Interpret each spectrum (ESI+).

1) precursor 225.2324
225.232 999 [C14H29N2+ (precursor)] | 208.206 161 [C14H26N+ (loss of NH3)] | 208.097 91 | 208.061 228 | 207.115 140 | 207.078 286 | 180.102 97 | 164.071 121 | 161.096 76 | 154.159 713 [C10H20N+ (loss of C4H9N)] | 140.143 255 [C9H18N+ (loss of C5H11N)] | 138.128 154 [C9H16N+ (loss of C5H13N)] | 124.076 287 | 84.081 177 [C5H10N+]
What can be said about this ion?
C14H29N2+; most likely C14H28N2 as [M+H]+. No structure assigned. (p = 0.77). RT = 190 s

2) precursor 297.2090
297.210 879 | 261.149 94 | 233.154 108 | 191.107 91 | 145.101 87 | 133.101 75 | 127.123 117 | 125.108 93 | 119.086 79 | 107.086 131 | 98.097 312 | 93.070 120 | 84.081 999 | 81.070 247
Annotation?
Small ions: 127.123 C7H15N2+, 125.108 C7H13N2+, 119.086 C9H11+, 107.086 C8H11+, 98.097 C6H12N+, 93.070 C7H9+, 84.081 C5H10N+, 81.070 C6H9+. Commonly read as 84.081 (lysine or pipecolate immonium), though other structures fit. Formula: undetermined. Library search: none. RT = 396 s

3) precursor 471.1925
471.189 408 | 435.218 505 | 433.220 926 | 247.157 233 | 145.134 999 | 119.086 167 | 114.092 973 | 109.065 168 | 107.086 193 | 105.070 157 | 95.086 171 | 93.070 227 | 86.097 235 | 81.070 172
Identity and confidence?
Losses from the precursor: HCl to 435.218. Small ions: 145.134 C7H17N2O+, 119.086 C9H11+, 114.092 C6H12NO+, 109.065 C7H9O+, 107.086 C8H11+, 105.070 C8H9+, 95.086 C7H11+, 93.070 C7H9+, 86.097 C5H12N+, 81.070 C6H9+. Commonly read as 86.097 (leucine or isoleucine immonium), though other structures fit. Formula: undetermined. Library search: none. RT = 465 s

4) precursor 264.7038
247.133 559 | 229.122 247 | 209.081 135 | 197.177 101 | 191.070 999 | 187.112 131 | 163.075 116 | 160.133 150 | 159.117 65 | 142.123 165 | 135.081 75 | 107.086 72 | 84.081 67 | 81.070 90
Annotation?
Formula: undetermined. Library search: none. RT = 402 s

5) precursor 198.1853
198.186 999 [C12H24NO+ (precursor)] | 180.111 242 | 169.159 352 [C11H21O+ (loss of CH3N)] | 156.110 548 | 152.106 275 | 151.148 188 [C11H19+ (loss of CH5NO)] | 125.133 238 [C9H17+ (loss of C3H7NO)] | 110.105 165 | 109.102 246 [C8H13+ (loss of C4H11NO)] | 108.089 178 | 107.086 193 [C8H11+ (loss of C4H13NO)] | 95.086 813 [C7H11+] | 85.065 216 [C5H9O+] | 81.071 329 [C6H9+]
Best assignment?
Ion formula probably C12H24NO+. (p = 0.79). RT = 319 s

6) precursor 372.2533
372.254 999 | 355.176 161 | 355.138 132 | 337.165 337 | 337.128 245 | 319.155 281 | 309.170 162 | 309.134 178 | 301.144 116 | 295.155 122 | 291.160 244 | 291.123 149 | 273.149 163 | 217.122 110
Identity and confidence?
Formula: undetermined. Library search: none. RT = 357 s

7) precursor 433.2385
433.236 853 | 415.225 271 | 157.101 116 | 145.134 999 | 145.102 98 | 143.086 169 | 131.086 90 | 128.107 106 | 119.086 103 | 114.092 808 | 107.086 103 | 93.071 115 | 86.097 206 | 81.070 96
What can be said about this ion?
Small ions: 145.134 C7H17N2O+, 143.086 C11H11+, 131.086 C10H11+, 128.107 C7H14NO+, 119.086 C9H11+, 114.092 C6H12NO+, 107.086 C8H11+, 93.071 C7H9+, 86.097 C5H12N+, 81.070 C6H9+. Commonly read as 86.097 (leucine or isoleucine immonium), though other structures fit. Candidate ion formulas, none certain: C16H37N2O11+ 0.13. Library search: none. RT = 442 s

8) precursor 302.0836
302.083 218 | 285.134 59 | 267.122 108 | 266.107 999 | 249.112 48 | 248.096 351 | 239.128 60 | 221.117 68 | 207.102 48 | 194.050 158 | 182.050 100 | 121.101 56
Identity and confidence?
Losses from the precursor: HCl to 266.107. Formula: undetermined. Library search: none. RT = 332 s

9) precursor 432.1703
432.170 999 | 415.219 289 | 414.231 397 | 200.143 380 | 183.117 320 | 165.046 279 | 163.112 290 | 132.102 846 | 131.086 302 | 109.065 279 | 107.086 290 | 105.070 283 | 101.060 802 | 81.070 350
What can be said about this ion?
Small ions: 163.112 C11H15O+, 132.102 C6H14NO2+, 131.086 C10H11+, 109.065 C7H9O+, 107.086 C8H11+, 105.070 C8H9+, 101.060 C5H9O2+, 81.070 C6H9+. Formula: undetermined. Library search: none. RT = 481 s

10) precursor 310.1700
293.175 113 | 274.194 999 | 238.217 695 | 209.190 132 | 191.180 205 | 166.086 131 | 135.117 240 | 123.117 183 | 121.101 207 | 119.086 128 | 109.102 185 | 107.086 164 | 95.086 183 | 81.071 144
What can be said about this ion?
Losses from the precursor: HCl to 274.194. Small ions: 135.117 C10H15+, 123.117 C9H15+, 119.086 C9H11+, 109.102 C8H13+, 107.086 C8H11+, 95.086 C7H11+, 81.071 C6H9+. Formula: undetermined. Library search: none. RT = 469 s

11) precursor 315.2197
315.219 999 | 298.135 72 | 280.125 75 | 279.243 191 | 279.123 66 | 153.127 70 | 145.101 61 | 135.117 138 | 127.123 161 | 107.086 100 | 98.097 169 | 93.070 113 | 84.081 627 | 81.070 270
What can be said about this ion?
Losses from the precursor: HCl to 279.243. Small ions: 135.117 C10H15+, 127.123 C7H15N2+, 107.086 C8H11+, 98.097 C6H12N+, 93.070 C7H9+, 84.081 C5H10N+, 81.070 C6H9+. Commonly read as 84.081 (lysine or pipecolate immonium), though other structures fit. Formula: undetermined. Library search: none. RT = 292 s

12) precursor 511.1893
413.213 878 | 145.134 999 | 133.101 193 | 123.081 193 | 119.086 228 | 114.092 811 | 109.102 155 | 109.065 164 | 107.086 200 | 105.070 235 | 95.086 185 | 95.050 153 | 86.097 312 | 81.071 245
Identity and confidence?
Losses from the precursor: H3PO4 to 413.213. Small ions: 145.134 C7H17N2O+, 123.081 C8H11O+, 119.086 C9H11+, 114.092 C6H12NO+, 109.102 C8H13+, 109.065 C7H9O+, 107.086 C8H11+, 105.070 C8H9+, 95.086 C7H11+, 95.050 C6H7O+, 86.097 C5H12N+, 81.071 C6H9+. Commonly read as 86.097 (leucine or isoleucine immonium), though other structures fit. Formula: undetermined. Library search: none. RT = 422 s

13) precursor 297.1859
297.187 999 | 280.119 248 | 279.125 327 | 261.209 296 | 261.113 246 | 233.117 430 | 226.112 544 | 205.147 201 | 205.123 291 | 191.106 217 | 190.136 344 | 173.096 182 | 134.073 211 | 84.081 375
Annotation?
Losses from the precursor: HCl to 261.209. Small ions: 173.096 C12H13O+, 84.081 C5H10N+. Commonly read as 84.081 (lysine or pipecolate immonium), though other structures fit. Formula: undetermined. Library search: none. RT = 248 s

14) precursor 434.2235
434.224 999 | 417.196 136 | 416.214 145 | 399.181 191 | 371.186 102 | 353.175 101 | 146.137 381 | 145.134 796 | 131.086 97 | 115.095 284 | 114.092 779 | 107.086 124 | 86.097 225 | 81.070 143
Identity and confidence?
Losses from the precursor: H2O to 416.214. Small ions: 145.134 C7H17N2O+, 131.086 C10H11+, 114.092 C6H12NO+, 107.086 C8H11+, 86.097 C5H12N+, 81.070 C6H9+. Commonly read as 86.097 (leucine or isoleucine immonium), though other structures fit. Formula: undetermined. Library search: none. RT = 434 s

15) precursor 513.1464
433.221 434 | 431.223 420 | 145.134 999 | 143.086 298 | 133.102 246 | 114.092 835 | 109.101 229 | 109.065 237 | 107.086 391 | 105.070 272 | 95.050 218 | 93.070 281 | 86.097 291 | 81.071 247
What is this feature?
Small ions: 145.134 C7H17N2O+, 143.086 C11H11+, 114.092 C6H12NO+, 109.101 C8H13+, 109.065 C7H9O+, 107.086 C8H11+, 105.070 C8H9+, 95.050 C6H7O+, 93.070 C7H9+, 86.097 C5H12N+. Commonly read as 86.097 (leucine or isoleucine immonium), though other structures fit. Candidate ion formulas, none certain: C21H26BrN10O+ 0.35. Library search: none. RT = 476 s

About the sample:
Source given for the study: environmental samples
MS platform: Q Exactive
Preparation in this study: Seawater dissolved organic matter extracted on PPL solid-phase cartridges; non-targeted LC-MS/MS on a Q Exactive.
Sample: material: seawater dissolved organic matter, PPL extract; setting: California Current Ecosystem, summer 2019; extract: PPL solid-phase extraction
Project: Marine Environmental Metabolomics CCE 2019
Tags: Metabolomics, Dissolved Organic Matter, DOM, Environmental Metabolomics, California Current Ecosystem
